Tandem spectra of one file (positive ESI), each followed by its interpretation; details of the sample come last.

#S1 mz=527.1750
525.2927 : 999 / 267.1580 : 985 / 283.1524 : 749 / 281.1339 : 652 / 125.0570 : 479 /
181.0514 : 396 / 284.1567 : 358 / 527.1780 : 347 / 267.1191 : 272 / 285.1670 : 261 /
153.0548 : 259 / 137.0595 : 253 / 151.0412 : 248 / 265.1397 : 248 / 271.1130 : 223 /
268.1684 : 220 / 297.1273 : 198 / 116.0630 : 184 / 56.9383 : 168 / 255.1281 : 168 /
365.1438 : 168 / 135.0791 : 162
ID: Unknown. RT = 3.0 min

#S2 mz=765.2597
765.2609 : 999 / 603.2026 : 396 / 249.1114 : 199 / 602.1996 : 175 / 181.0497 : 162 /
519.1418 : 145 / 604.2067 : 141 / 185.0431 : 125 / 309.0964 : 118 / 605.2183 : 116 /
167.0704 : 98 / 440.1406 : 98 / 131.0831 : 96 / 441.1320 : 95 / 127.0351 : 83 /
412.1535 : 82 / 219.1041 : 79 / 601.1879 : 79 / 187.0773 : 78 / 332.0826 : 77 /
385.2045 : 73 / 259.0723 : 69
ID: [M+Na]+ of C34H46O18; a weak lead is Eleutheroside E, COc1cc(C2OCC3C(c4cc(OC)c(OC5OC(CO)C(O)C(O)C5O)c(OC)c4)OCC23)cc(OC)c1OC1OC(CO)C(O)C(O)C1O or something close to it. RT = 3.0 min.
Annotated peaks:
  765.2609 C34H46NaO18+ precursor
  605.2183 C28H38NaO13+
  603.2026 C28H36NaO13+
  601.1879 C28H34NaO13+
  385.2045 C16H33O10+
  309.0964 C15H17O7+
  259.0723 C16H12NaO2+
  249.1114 C14H17O4+
  185.0431 C6H10NaO5+
  181.0497 C9H9O4+
  167.0704 C9H11O3+
Ranked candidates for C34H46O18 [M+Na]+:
  Eleutheroside E, COc1cc(C2OCC3C(c4cc(OC)c(OC5OC(CO)C(O)C(O)C5O)c(OC)c4)OCC23)cc(OC)c1OC1OC(CO)C(O)C(O)C1O, p=0.57
  not listed, p=0.43

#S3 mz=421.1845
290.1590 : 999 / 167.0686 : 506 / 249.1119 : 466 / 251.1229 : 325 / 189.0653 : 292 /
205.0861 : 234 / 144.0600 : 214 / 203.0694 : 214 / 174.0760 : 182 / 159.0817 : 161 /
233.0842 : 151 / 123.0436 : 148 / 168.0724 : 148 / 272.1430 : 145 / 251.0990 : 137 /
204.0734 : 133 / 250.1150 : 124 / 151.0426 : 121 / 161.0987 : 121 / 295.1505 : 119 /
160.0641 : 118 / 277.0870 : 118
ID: Ion formula probably C22H29O8+. This scan alone may not settle the call. Some main peaks are unassigned, so the spectrum may be mixed. RT = 3.0 min

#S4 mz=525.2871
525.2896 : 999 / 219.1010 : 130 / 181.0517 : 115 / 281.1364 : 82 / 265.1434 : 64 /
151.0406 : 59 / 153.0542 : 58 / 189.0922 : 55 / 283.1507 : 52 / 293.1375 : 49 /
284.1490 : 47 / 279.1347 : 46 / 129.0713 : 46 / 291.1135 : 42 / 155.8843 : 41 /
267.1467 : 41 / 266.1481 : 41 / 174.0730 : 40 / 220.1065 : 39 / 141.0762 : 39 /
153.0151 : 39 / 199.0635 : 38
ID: Fragments with one fitting formula: 141.0762 C5H9N4O+. RT = 3.0 min

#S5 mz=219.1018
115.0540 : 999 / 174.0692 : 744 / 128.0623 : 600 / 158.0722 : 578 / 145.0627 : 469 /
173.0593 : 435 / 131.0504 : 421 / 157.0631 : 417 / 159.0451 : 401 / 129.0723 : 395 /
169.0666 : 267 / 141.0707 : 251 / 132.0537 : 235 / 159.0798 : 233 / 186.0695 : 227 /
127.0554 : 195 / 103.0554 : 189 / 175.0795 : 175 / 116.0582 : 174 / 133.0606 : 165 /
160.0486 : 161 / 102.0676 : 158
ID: The ion is C13H15O3+. This scan alone may not settle the call. RT = 3.1 min

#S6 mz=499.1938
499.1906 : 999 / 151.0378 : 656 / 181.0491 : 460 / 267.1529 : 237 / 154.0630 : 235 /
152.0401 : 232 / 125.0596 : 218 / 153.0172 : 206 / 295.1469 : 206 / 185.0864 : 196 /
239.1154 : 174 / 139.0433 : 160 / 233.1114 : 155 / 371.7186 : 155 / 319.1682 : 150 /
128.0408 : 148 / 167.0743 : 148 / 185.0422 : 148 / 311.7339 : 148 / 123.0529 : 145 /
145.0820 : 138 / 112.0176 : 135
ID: Ion formula probably C25H32NaO9+. Another ion of the same compound would help confirm this. RT = 3.1 min

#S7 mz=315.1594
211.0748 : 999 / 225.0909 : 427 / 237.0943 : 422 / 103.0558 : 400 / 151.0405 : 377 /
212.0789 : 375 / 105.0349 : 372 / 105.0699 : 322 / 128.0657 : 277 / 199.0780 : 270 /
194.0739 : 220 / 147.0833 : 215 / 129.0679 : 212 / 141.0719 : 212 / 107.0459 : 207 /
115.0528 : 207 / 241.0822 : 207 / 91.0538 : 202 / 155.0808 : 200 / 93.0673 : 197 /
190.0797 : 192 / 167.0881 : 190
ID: The ion is C19H23O4+. This scan alone may not settle the call. Some main peaks are unassigned, so the spectrum may be mixed. RT = 3.1 min

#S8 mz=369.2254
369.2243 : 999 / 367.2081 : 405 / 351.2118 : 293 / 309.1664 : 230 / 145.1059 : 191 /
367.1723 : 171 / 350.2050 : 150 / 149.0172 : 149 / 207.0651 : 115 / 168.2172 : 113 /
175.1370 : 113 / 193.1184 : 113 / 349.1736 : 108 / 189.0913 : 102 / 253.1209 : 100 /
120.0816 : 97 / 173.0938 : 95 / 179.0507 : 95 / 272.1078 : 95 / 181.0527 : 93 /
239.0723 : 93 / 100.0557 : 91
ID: Fragments with one fitting formula: 120.0816 C8H10N+. Often a marker: 120.0816 (phenylalanine immonium); isomers are possible. RT = 3.1 min

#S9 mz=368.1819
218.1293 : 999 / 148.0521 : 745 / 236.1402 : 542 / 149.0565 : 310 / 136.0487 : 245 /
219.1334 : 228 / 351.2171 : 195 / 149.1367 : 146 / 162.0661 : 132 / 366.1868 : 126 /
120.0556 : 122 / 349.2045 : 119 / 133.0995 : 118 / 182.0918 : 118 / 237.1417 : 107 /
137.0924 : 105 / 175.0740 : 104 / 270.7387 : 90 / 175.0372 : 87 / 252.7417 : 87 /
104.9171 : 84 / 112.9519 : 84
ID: Ion formula probably C17H26N3O6+. RT = 3.2 min.
Annotated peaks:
  236.1402 C12H18N3O2+
  218.1293 C12H16N3O+
  182.0918 C8H12N3O2+
  175.0740 C9H9N3O+•
  162.0661 C8H8N3O+
  148.0521 C9H8O2+•
  137.0924 C4H13N2O3+
  120.0556 C6H6N3+

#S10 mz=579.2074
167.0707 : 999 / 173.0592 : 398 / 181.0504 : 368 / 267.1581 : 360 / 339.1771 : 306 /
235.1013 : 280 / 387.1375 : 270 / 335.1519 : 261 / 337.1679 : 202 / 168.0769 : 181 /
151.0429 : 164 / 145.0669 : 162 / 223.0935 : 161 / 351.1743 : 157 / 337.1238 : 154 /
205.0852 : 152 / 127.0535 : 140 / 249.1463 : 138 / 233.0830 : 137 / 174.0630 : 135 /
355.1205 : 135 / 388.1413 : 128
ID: Ion formula probably C28H35O13+. This scan alone may not settle the call. RT = 3.2 min

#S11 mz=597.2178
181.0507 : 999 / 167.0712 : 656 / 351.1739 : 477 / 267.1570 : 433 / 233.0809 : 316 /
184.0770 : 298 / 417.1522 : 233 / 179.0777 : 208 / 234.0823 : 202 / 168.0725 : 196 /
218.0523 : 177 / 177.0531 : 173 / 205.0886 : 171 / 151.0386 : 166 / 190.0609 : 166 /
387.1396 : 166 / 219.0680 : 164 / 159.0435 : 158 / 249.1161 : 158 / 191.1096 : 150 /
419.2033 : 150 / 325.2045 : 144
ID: The ion is C28H37O14+. This scan alone may not settle the call. RT = 3.2 min

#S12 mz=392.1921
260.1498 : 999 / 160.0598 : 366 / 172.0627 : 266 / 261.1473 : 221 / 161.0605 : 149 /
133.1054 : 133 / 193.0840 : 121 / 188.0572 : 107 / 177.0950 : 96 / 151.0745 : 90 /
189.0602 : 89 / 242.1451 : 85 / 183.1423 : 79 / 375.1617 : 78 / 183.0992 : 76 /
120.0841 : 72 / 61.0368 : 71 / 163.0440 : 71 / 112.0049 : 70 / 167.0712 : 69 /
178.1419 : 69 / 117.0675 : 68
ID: Ion formula probably C18H26N5O5+. RT = 3.2 min.
Annotated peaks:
  242.1451 C6H20N5O5+
  193.0840 C9H11N3O2+•
  188.0572 C8H6N5O+
  167.0712 C9H11O3+
  160.0598 C6H10NO4+
  151.0745 C9H11O2+

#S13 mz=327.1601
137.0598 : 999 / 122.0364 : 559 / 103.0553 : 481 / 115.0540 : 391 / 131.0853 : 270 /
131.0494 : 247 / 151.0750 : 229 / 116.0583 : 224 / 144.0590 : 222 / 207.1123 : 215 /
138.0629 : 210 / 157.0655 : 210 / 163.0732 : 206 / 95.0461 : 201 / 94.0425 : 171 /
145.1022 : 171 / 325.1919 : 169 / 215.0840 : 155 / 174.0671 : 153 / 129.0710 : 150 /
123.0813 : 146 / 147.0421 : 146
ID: Likely formula C20H22O4 ([M+H]+, ion C20H23O4+). RT = 3.3 min

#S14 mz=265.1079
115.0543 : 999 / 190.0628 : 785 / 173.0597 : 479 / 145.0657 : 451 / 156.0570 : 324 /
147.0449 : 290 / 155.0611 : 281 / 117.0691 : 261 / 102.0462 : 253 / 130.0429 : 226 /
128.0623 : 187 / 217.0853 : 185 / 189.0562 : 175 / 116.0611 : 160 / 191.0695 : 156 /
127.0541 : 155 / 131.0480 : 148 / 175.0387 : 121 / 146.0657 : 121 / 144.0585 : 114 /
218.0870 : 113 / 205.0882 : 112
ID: Likely formula C14H16O5 ([M+H]+, ion C14H17O5+). RT = 3.3 min.
Annotated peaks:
  217.0853 C13H13O3+ (CH4O2 lost)
  191.0695 C11H11O3+ (C3H6O2 lost)
  190.0628 C11H10O3+•
  175.0387 C10H7O3+ (C4H10O2 lost)
  173.0597 C11H9O2+ (C3H8O3 lost)
  156.0570 C11H8O+•
  147.0449 C9H7O2+
  145.0657 C10H9O+
  131.0480 C9H7O+
  128.0623 C10H8+•
  127.0541 C10H7+
  117.0691 C9H9+
  116.0611 C9H8+•
  115.0543 C9H7+
  102.0462 C8H6+•
Ranked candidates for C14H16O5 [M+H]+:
  COC(=O)C=CC=Cc1cc(OC)c(O)c(OC)c1, p=0.10
  not listed, p=0.90

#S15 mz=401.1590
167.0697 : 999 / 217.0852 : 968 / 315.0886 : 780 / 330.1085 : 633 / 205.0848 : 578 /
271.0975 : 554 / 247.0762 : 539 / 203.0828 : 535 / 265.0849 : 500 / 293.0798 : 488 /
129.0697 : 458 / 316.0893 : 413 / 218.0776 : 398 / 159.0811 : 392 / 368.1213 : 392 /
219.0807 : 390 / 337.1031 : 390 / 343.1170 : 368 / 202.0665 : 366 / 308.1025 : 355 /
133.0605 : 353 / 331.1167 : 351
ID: The ion is C22H25O7+. RT = 3.3 min.
Annotated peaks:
  343.1170 C19H19O6+ (C3H6O lost)
  331.1167 C18H19O6+ (C4H6O lost)
  330.1085 C18H18O6+•
  308.1025 C19H16O4+•
  271.0975 C16H15O4+
  265.0849 C17H13O3+
  219.0807 C16H11O+
  217.0852 C13H13O3+
  205.0848 C12H13O3+
  167.0697 C9H11O3+
  159.0811 C11H11O+
  129.0697 C10H9+
Ranked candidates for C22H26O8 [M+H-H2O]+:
  syringaresinol, COc1cc(C2OCC3C(c4cc(OC)c(O)c(OC)c4)OCC23)cc(OC)c1O, p=0.30
  not listed, p=0.70

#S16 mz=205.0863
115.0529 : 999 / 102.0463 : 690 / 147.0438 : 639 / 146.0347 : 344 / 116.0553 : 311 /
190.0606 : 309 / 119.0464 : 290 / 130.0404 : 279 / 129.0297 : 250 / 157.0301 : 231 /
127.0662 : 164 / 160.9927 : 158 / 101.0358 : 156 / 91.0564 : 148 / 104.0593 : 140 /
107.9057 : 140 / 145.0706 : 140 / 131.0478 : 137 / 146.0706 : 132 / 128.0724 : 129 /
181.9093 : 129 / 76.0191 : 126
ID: Likely formula C12H12O3 ([M+H]+, ion C12H13O3+). RT = 3.3 min

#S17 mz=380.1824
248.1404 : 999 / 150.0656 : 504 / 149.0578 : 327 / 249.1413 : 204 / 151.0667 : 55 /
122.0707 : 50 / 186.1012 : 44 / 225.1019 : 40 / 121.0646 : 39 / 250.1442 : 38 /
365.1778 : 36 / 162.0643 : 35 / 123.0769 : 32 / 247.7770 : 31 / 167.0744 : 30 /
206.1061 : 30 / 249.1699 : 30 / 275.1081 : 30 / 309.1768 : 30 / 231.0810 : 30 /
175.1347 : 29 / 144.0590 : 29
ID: Likely CCCCCC(=O)Cc1cnc2ccn(C3OC(CO)C(O)C3O)c(=O)n12 (C18H25N3O6, [M+H]+). Class: Pyrimidine nucleosides. RT = 3.4 min.
Annotated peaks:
  150.0656 C7H8N3O+
  149.0578 C7H7N3O+•
  122.0707 C6H8N3+
Ranked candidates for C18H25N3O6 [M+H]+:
  CCCCCC(=O)Cc1cnc2ccn(C3OC(CO)C(O)C3O)c(=O)n12, p=0.73
  not listed, p=0.27

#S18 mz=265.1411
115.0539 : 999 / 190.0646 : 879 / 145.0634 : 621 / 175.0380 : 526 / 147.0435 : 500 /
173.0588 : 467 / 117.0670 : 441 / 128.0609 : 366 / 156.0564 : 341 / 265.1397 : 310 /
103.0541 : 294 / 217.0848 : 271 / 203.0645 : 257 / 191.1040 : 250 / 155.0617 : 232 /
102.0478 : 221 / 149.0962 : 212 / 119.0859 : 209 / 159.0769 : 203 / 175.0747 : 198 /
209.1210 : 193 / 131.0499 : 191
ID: No annotation. RT = 3.4 min

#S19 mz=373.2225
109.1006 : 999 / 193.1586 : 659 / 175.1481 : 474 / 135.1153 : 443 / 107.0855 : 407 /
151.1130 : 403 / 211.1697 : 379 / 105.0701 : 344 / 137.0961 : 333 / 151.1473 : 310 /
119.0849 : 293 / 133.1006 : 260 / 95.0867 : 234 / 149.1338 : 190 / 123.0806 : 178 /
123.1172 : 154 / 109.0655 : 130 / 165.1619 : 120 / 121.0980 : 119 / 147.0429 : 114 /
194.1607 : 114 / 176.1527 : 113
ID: Likely formula C19H32O7 ([M+H]+, ion C19H33O7+). Class: Fatty Acyls. RT = 3.4 min.
Annotated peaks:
  211.1697 C13H23O2+
  193.1586 C13H21O+
  175.1481 C13H19+
  151.1473 C11H19+
  137.0961 C9H13O+
  133.1006 C10H13+
  123.1172 C9H15+
  123.0806 C8H11O+
  119.0849 C9H11+
  109.1006 C8H13+
  109.0655 C7H9O+
  107.0855 C8H11+
  105.0701 C8H9+
Ranked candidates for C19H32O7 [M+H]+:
  CC1=CC(=O)CC(C)(C)C1CCC(C)OC1OC(CO)C(O)C(O)C1O, p=0.12
  not listed, p=0.88

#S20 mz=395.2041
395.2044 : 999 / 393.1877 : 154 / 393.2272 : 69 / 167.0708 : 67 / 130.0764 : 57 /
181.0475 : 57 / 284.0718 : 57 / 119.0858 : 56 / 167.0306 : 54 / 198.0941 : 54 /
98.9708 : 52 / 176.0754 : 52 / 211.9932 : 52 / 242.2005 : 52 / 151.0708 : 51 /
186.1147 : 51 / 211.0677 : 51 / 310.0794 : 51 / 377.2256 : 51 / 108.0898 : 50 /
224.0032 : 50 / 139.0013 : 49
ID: The ion is C19H32NaO7+. Another ion of the same compound would help confirm this. RT = 3.4 min

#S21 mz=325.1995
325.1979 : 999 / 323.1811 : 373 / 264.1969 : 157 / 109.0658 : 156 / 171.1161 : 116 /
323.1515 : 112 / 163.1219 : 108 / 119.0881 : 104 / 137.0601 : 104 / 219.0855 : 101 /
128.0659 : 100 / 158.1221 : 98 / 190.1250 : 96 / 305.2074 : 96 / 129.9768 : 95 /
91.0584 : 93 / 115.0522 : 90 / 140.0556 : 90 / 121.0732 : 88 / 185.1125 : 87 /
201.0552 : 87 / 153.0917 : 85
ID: Fragments with one fitting formula: 171.1161 C13H15+. RT = 3.5 min

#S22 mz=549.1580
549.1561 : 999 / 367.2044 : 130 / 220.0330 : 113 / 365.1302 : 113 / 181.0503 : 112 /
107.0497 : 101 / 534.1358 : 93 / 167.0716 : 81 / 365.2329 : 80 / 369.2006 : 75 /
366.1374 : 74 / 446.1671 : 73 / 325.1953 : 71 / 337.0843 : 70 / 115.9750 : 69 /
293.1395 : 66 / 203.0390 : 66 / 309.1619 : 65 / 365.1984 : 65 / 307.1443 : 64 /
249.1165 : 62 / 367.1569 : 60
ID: Ion formula probably C24H30NaO13+. This scan alone may not settle the call. RT = 3.5 min

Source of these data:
Source given for the study: Homo sapiens
Instrument: maXis
Preparation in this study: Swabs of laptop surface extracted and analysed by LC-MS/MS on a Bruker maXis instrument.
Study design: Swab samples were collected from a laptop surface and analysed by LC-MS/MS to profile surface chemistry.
Material: laptop surface swab
Setting: laptop surface
Title: laptop v3
Tags: Laptop
